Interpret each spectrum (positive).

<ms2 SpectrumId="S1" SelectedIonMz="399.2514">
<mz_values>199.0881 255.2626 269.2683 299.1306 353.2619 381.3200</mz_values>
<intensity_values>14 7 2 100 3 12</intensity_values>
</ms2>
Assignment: The ion is C18H40O7P+. A better scan would help confirm this. Some main peaks are unassigned, so the spectrum may be mixed. Elutes at 4627 s.

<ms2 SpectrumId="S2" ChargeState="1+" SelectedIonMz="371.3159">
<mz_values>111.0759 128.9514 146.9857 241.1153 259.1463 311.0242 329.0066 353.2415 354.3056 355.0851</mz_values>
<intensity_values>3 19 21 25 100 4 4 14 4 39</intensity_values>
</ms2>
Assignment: The ion is C22H43O4+. A better scan would help confirm this. Some main peaks are unassigned, so the spectrum may be mixed. Elutes at 4603 s.

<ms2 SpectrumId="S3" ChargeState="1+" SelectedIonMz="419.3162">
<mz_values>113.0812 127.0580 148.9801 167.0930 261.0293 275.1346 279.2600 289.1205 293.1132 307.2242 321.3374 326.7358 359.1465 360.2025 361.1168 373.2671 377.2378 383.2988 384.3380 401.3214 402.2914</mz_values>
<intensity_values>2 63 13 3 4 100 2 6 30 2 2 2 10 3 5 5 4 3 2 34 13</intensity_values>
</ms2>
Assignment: Tentative composition C26H43O4+. A better scan would help confirm this. Some main peaks are unassigned, so the spectrum may be mixed. Elutes at 4608 s.

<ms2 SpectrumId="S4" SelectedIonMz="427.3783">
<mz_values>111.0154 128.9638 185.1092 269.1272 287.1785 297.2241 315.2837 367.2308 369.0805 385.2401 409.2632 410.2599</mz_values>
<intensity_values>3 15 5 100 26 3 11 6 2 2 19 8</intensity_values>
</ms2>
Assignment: The ion is C26H51O4+. A better scan would help confirm this. Some main peaks are unassigned, so the spectrum may be mixed. Elutes at 4637 s.

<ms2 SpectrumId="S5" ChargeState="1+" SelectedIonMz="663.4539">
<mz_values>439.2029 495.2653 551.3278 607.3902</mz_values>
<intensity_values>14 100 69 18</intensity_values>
<annotation>"C26H32O4P+" "C30H40O4P+" "C34H48O4P+" "C38H56O4P+ (loss of C4H8)"</annotation>
</ms2>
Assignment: [M+H]+ of C42H63O4P, probably Tris(2,4-di-tert-butylphenyl)phosphate, CC(C)(C)c1ccc(OP(=O)(Oc2ccc(C(C)(C)C)cc2C(C)(C)C)Oc2ccc(C(C)(C)C)cc2C(C)(C)C)c(C(C)(C)C)c1. Likely class: Organic phosphoric acids and derivatives. Estimated probability 0.80. Elutes at 4580 s.
Possible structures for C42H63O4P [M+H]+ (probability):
- Tris(2,4-di-tert-butylphenyl)phosphate, CC(C)(C)c1ccc(OP(=O)(Oc2ccc(C(C)(C)C)cc2C(C)(C)C)Oc2ccc(C(C)(C)C)cc2C(C)(C)C)c(C(C)(C)C)c1: 0.80
- tris(3,5-ditert-butylphenyl) phosphate, CC(C)(C)c1cc(OP(=O)(Oc2cc(C(C)(C)C)cc(C(C)(C)C)c2)Oc2cc(C(C)(C)C)cc(C(C)(C)C)c2)cc(C(C)(C)C)c1: 0.04
- not listed: 0.16

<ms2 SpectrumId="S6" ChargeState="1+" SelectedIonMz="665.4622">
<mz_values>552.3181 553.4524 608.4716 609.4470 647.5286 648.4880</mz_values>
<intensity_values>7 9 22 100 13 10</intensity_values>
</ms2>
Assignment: Tentative composition C42H64O4P+. The selected precursor is its M+2 isotope peak. Elutes at 4580 s.

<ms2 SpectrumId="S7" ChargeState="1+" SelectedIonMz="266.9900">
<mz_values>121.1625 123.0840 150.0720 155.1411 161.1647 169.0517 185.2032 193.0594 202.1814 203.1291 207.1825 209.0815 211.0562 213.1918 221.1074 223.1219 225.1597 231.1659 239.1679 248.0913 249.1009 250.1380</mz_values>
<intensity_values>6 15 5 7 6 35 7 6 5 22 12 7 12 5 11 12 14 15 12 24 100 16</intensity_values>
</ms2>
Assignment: Likely inorganic or metal-containing ion. A better scan would help confirm this. Estimated probability 0.78. Elutes at 4642 s.

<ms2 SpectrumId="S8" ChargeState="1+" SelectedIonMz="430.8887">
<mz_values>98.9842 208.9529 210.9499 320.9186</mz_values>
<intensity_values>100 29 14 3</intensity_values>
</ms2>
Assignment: Likely inorganic or metal-containing ion. Estimated probability 0.80. Elutes at 4629 s.

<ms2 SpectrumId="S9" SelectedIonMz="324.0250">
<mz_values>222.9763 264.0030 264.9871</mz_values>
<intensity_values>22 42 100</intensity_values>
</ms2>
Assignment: Losses from the precursor: C2H4O2 to 264.0030. Formula candidates: C11H12NNaO7P+ (100% of fragment height). Elutes at 4623 s.

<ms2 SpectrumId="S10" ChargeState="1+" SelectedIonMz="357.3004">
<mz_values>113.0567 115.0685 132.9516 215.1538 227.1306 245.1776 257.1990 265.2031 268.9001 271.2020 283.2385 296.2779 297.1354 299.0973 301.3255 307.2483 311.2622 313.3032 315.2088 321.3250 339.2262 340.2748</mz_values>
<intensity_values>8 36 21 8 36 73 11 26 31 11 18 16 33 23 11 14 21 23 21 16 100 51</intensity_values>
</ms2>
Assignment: Tentative composition C21H41O4+. A better scan would help confirm this. Some main peaks are unassigned, so the spectrum may be mixed. Elutes at 4633 s.

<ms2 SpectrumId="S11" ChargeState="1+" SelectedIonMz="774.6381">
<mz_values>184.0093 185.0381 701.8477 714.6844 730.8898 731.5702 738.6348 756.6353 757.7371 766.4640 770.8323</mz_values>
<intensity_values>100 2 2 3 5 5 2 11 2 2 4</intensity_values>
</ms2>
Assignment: The ion is C44H89NO7P+. A better scan would help confirm this. Elutes at 4602 s.

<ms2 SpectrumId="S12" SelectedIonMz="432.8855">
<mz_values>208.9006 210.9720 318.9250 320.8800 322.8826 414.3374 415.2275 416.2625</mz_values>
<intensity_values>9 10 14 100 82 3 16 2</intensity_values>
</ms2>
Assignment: Likely inorganic or metal-containing ion. A better scan would help confirm this. Estimated probability 0.78. Elutes at 4582 s.

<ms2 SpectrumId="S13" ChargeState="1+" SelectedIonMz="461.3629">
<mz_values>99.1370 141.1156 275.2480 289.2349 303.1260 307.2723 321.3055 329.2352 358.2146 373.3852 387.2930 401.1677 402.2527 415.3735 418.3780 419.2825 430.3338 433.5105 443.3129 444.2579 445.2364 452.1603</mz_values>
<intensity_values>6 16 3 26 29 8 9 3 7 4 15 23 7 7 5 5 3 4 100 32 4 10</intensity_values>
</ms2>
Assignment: Tentative composition C29H49O4+. A better scan would help confirm this. Some main peaks are unassigned, so the spectrum may be mixed. Elutes at 4635 s.

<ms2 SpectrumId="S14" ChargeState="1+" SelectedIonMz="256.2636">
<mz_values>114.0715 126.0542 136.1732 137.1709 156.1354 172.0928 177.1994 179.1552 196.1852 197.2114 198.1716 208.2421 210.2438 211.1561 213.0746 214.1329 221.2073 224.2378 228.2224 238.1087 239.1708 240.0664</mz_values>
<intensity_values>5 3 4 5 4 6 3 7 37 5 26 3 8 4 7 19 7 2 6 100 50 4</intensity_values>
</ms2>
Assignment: Tentative composition C16H34NO+. Some main peaks are unassigned, so the spectrum may be mixed. Elutes at 4619 s.

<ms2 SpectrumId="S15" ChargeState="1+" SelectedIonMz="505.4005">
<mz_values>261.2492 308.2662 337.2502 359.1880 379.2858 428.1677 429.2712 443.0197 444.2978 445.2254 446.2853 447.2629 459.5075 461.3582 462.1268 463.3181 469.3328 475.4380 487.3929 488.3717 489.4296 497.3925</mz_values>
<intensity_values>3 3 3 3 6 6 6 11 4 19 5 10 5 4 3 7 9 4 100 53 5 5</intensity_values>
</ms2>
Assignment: Tentative composition C30H53N2O4+. Elutes at 4609 s.

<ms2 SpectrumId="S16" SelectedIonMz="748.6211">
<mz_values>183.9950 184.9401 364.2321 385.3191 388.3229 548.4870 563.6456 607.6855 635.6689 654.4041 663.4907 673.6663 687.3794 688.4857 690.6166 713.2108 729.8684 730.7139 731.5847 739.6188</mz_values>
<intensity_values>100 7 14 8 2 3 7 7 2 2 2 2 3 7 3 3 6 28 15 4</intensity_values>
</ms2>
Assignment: Tentative composition C42H87NO7P+. Elutes at 4618 s.

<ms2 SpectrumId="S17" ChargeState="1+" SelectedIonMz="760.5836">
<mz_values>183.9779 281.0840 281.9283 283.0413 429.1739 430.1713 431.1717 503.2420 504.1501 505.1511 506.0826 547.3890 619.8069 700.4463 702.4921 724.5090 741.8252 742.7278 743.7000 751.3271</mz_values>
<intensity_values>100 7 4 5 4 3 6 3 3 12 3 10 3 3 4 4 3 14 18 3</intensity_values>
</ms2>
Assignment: Tentative composition C42H83NO8P+. A better scan would help confirm this. Elutes at 4601 s.

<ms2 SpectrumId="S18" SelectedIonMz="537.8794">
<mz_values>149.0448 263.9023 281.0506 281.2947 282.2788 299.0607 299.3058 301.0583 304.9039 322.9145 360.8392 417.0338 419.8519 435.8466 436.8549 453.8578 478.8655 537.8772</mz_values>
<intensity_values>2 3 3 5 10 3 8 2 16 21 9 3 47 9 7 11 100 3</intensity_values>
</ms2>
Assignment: Likely inorganic or metal-containing ion. Estimated probability 0.80. Elutes at 4616 s.

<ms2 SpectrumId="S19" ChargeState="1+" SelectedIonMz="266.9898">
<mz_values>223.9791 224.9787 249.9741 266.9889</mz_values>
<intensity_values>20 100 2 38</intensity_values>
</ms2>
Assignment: Likely inorganic or metal-containing ion. Estimated probability 0.80. Elutes at 4576 s.

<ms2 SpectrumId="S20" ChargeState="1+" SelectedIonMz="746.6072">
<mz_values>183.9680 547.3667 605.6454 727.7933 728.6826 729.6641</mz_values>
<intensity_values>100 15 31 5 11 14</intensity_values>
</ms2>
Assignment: Tentative composition C42H85NO7P+. A better scan would help confirm this. Some main peaks are unassigned, so the spectrum may be mixed. Elutes at 4598 s.

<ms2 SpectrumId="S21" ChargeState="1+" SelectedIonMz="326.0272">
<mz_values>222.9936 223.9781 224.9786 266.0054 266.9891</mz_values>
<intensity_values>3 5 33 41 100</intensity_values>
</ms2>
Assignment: Losses from the precursor: C2H4O2 to 266.0054. Formula candidates: C12H12N3O4S2+ (85% of fragment height). Elutes at 4591 s.

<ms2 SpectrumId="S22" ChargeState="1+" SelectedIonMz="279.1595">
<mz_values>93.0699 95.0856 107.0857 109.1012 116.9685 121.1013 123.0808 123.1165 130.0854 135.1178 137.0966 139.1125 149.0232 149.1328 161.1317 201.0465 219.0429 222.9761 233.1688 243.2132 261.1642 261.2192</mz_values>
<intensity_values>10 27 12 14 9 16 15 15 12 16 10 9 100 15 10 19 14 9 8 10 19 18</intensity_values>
<annotation>"C7H9+" "C7H11+" "C8H11+" "C8H13+" "" "C9H13+" "C8H11O+" "C9H15+" "" "C10H15+" "C9H13O+" "C9H15O+" "C8H5O3+" "C11H17+" "C12H17+" "" "" "" "" "" "" ""</annotation>
</ms2>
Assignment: Ion C16H23O4+, likely [M+H]+ of C16H22O4; structure open. Likely class: Benzene and substituted derivatives. Estimated probability 0.84. Elutes at 4584 s.
Possible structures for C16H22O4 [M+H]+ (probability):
- Dibutyl phthalate, CCCCOC(=O)c1ccccc1C(=O)OCCCC: 0.07
- Octyl hydrogen phthalate, CCCCCCCCOC(=O)c1ccccc1C(=O)O: 0.03
- not listed: 0.90

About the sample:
Organism: Homo sapiens
MS platform: LTQ Orbitrap Velos
This injection: strain: Calu-3; method: lipidomics LC-MS/MS, positive mode, C18 column, LTQ Orbitrap Velos; material: cultured lung cells, lipid extract; treatment: mock infection; extract: MPLEx chloroform/methanol, organic phase (lipids); time: 0 h
Dataset: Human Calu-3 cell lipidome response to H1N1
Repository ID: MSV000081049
